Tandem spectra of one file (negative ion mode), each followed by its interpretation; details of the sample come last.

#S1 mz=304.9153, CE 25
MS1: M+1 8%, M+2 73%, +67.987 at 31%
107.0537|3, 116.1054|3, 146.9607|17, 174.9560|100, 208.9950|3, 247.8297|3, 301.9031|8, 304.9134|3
Reads as inorganic or metal-containing ion. (p = 0.65). tR 16.6 min.

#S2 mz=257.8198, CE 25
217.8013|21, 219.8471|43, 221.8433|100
Reads as inorganic or metal-containing ion. (p = 0.80). tR 16.7 min.

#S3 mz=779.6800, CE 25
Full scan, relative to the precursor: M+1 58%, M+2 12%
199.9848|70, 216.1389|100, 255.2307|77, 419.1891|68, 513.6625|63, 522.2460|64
Best ion formula, uncertain: C48H91O7-. Some main peaks are unassigned, so the spectrum may be mixed. tR 16.9 min.

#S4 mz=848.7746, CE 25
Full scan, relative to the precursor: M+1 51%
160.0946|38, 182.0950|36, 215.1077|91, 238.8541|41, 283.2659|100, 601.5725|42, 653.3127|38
Best ion formula, uncertain: C53H102NO6-. A better scan would help confirm this. (p = 0.72). tR 17.0 min.
Annotated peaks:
  182.0950 C10H14O3-•
  215.1077 C14H15O2-
  283.2659 C18H35O2-

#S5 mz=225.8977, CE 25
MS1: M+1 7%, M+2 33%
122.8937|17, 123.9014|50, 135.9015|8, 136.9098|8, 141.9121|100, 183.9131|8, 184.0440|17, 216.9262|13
Reads as inorganic or metal-containing ion. (p = 0.80). tR 17.3 min.

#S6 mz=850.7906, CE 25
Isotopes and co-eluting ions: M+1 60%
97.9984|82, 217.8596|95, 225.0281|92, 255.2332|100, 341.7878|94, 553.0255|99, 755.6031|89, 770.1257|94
Best ion formula, uncertain: C53H104NO6-. A better scan would help confirm this. Some main peaks are unassigned, so the spectrum may be mixed. tR 17.3 min.

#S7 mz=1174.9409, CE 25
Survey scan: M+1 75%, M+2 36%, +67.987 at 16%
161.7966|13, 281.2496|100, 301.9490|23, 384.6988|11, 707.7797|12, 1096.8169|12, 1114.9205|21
Best ion formula, uncertain: C70H129NO10P-. (p = 0.82). tR 17.7 min.
Ranked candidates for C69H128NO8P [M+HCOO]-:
  0.09 CCCCCC=CCC=CCC=CCCCCC(=O)NCCOP(=O)(O)OCC(COC=CCCCCCCCCCCCCCCCCCCCCCCCCCC)OC(=O)CCCCCCCC=CCCCCCCCC
  0.05 CCCCCC=CCC=CCC=CCCCCC(=O)NCCOP(=O)(O)OCC(COC=CCCCCCCCCCCCCCCCCCCCCCCCCCC)OC(=O)CCCCCCCCCC=CCCCCCC
  0.86 not listed
Annotated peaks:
  281.2496 C18H33O2-
  1114.9205 C68H125NO8P- (C2H4O2 lost)

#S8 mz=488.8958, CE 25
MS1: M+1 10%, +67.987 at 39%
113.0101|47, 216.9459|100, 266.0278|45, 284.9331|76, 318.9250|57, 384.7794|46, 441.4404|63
Reads as inorganic or metal-containing ion. (p = 0.65). tR 17.8 min.

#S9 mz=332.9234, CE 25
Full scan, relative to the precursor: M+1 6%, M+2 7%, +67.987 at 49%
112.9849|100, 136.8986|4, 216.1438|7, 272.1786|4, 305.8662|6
Reads as inorganic or metal-containing ion. (p = 0.65). tR 18.2 min.

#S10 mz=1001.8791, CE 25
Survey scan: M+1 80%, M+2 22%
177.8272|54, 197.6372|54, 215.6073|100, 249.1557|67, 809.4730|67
Best ion formula, uncertain: C63H117O8-. Some main peaks are unassigned, so the spectrum may be mixed. tR 18.4 min.

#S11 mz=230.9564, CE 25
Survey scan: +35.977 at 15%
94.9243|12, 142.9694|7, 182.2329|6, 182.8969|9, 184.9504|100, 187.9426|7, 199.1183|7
Reads as inorganic or metal-containing ion. (p = 0.80). tR 18.4 min.

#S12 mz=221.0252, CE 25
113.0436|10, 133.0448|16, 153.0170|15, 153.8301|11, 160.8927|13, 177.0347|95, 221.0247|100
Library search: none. Ranked ion formulas (unconfirmed): C6H9N2O5S-, score 0.22. Mass differences fit CO2 to 177.0347. The spectrum may be mixed. tR 18.6 min.

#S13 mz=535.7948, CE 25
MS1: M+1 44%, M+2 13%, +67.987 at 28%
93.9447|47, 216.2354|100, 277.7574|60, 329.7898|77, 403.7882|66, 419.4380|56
Reads as inorganic or metal-containing ion. (p = 0.65). tR 18.7 min.

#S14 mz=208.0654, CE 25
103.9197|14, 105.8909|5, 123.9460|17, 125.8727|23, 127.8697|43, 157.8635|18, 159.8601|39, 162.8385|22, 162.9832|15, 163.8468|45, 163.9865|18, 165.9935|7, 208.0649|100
Reads as inorganic or metal-containing ion. (p = 0.80) The spectrum may be mixed. tR 18.7 min.

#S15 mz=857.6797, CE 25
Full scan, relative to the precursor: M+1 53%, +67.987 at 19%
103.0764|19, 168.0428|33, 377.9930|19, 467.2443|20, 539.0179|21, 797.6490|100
Ion formula C48H94N2O8P-; adduct and structure open. A better scan would help confirm this. tR 18.9 min.

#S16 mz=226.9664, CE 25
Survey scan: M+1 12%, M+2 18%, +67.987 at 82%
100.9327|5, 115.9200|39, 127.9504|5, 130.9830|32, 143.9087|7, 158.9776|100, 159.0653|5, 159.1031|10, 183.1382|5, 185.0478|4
Reads as inorganic or metal-containing ion. (p = 0.80). tR 18.9 min.

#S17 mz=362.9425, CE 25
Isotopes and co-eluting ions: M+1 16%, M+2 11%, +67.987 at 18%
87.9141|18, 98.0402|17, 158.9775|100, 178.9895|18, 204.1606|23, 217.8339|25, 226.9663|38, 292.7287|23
Reads as inorganic or metal-containing ion. (p = 0.65). tR 18.9 min.

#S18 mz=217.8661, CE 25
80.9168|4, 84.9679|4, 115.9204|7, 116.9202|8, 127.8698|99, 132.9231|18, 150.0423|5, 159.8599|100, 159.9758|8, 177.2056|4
Reads as inorganic or metal-containing ion. (p = 0.80). tR 19.3 min.

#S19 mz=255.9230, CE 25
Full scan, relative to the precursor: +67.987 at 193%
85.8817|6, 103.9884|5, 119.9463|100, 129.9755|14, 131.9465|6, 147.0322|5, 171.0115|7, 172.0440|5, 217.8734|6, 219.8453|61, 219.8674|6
Reads as inorganic or metal-containing ion. (p = 0.80). tR 19.3 min.

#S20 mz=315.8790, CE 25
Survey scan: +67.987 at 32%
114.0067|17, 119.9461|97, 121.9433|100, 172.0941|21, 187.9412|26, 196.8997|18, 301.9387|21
Reads as inorganic or metal-containing ion. (p = 0.65). tR 19.8 min.

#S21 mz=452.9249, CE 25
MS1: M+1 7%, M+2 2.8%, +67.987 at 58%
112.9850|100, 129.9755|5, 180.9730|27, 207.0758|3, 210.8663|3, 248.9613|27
Reads as inorganic or metal-containing ion. (p = 0.80). tR 20.3 min.

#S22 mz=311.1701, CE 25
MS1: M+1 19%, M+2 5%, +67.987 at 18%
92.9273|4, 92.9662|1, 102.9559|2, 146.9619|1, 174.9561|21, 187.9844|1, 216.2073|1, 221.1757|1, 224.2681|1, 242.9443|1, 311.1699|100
Best ion formula, uncertain: C17H27O3S-. This spectrum alone may not be enough to confirm it. tR 20.8 min.

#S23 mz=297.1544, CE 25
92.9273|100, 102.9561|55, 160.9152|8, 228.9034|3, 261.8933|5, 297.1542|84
Reads as inorganic or metal-containing ion. (p = 0.80) The spectrum may be mixed. tR 21.0 min.

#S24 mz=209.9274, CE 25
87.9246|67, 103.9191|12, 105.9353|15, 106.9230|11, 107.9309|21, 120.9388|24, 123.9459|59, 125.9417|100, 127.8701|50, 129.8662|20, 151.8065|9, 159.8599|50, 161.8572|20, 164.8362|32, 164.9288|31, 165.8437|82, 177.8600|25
Reads as inorganic or metal-containing ion. (p = 0.80). tR 21.0 min.

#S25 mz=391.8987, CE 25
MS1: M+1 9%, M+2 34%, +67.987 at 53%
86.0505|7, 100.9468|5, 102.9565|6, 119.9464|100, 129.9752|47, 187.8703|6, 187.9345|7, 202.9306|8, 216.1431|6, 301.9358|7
Reads as inorganic or metal-containing ion. (p = 0.80). tR 21.0 min.

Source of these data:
Source: Homo sapiens
Mass spectrometer: ABI Sciex 6600 TripleTOF
Strain: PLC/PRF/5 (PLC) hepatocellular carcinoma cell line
Material: Cultured cells
Genotype: circLARP2 knockout
Sample: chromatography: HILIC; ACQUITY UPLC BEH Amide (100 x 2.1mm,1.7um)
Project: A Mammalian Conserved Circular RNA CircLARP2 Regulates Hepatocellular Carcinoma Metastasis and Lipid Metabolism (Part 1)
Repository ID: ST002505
